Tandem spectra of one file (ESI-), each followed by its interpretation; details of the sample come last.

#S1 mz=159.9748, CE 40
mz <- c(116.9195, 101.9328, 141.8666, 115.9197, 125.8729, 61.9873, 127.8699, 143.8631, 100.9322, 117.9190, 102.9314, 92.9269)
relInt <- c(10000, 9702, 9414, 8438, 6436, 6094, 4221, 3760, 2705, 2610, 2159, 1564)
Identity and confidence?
Reads as inorganic or metal-containing ion. Confidence 0.80. The spectrum may be mixed. RT 6.1 min.

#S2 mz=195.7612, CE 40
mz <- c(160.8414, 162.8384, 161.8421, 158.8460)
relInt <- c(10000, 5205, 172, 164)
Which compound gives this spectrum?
Reads as inorganic or metal-containing ion. Confidence 0.80. The spectrum may be mixed. RT 6.1 min.

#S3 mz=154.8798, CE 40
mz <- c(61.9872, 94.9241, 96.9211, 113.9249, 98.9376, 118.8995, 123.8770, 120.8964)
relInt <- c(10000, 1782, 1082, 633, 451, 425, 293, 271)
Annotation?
Reads as inorganic or metal-containing ion. Confidence 0.80. The spectrum may be mixed. RT 6.1 min.

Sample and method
Sample origin: Homo sapiens
Instrument: Thermo Q Exactive HF-X Orbitrap
Sample metadata: genotype: non-targeting control shRNA; strain: SNU-668 Erastin-resistant; material: gastric cancer cells; method: negative ion mode; chromatography: Reversed phase; ACQUITY UPLC HSS T3 (100 x 2.1 mm, 1.8 µm); sample source: NC2
Project: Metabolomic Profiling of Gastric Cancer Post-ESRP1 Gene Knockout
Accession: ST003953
